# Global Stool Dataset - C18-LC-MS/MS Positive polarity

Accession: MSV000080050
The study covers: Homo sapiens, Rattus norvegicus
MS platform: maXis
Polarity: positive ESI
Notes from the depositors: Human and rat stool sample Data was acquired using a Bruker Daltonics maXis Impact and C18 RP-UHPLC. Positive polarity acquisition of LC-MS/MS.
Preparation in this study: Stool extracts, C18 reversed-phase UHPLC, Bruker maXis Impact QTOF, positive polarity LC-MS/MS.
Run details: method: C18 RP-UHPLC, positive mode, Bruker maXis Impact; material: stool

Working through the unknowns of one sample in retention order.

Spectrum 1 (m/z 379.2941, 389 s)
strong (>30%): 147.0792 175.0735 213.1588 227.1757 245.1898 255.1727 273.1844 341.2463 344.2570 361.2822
Ion formula probably C22H39N2O3+. This scan alone may not settle the call.
Peaks:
- m/z 213.1588 C11H21N2O2+
- m/z 227.1757 C12H23N2O2+
- m/z 245.1898 C17H25O+
- m/z 344.2570 C22H34NO2+ (loss of H2O + NH3)
- m/z 361.2822 C22H37N2O2+ (loss of H2O)

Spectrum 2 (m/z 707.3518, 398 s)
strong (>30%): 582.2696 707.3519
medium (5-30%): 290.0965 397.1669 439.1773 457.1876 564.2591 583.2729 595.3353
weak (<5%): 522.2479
Candidate ion formulas, none certain: C37H52N2NaO10+, score 0.14.

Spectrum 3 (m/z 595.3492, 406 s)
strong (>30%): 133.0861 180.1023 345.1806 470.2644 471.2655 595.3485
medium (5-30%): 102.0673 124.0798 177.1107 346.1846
Ion formula probably C33H47N4O6+. Class: Tetrapyrroles and derivatives.
Peaks:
- m/z 180.1023 C10H14NO2+
- m/z 345.1806 C19H25N2O4+
- m/z 470.2644 C26H36N3O5+
- m/z 595.3485 precursor

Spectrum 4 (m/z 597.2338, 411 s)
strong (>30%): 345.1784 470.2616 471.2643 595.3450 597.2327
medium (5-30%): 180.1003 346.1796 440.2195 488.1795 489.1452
Tentatively para-Hydroxyatorvastatin, CC(C)c1c(C(=O)Nc2ccc(O)cc2)c(-c2ccccc2)c(-c2ccc(F)cc2)n1CCC(O)CC(O)CC(=O)O (C33H35FN2O6, [M+Na]+). Another ion of the same compound would help confirm this.
Peaks:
- m/z 180.1003 C8H15NNaO2+
- m/z 470.2616 C32H35FO2+•
- m/z 488.1795 C30H27NNaO4+
- m/z 597.2327 precursor

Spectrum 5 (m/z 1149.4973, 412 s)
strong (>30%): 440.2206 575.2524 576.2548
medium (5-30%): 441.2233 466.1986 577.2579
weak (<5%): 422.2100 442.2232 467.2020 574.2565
Ion formula probably C66H71F2N4O12+.

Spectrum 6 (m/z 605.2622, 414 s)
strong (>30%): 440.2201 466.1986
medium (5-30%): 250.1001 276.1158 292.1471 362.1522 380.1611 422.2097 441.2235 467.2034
Tentatively COc1cc(O)ccc1NC(=O)c1c(-c2ccccc2)c(-c2ccc(F)cc2)n(CCC(O)CC(O)CC(=O)O)c1C(C)C or a related isomer (C34H37FN2O7, [M+H]+). Class: Pyrroles.
Peaks:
- m/z 466.1986 C30H28NO4+
Possible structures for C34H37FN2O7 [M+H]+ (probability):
- COc1cc(O)ccc1NC(=O)c1c(-c2ccccc2)c(-c2ccc(F)cc2)n(CCC(O)CC(O)CC(=O)O)c1C(C)C (0.17)
- COc1ccc(NC(=O)c2c(-c3ccccc3)c(-c3ccc(F)cc3)n(CCC(O)CC(O)CC(=O)O)c2C(C)C)c(O)c1 (in silico) (0.04)
- CC(C)c1c(C(=O)Nc2ccc(CO)c(O)c2)c(-c2ccccc2)c(-c2ccc(F)cc2)n1CCC(O)CC(O)CC(=O)O (in silico) (0.03)
- none of these (0.76)

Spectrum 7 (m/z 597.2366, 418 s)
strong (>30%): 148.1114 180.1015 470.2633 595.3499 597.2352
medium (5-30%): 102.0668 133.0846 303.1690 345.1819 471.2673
By mass alone: 148.1114 C10H14N+.

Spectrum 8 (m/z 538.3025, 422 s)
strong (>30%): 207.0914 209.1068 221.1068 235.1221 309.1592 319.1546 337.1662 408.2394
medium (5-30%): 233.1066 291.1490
Ion formula probably C29H40N5O5+.
Peaks:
- m/z 207.0914 C14H11N2+
- m/z 209.1068 C14H13N2+
- m/z 221.1068 C15H13N2+
- m/z 233.1066 C16H13N2+
- m/z 235.1221 C16H15N2+
- m/z 291.1490 C19H19N2O+
- m/z 309.1592 C19H21N2O2+
- m/z 337.1662 C19H21N4O2+
- m/z 408.2394 C23H30N5O2+
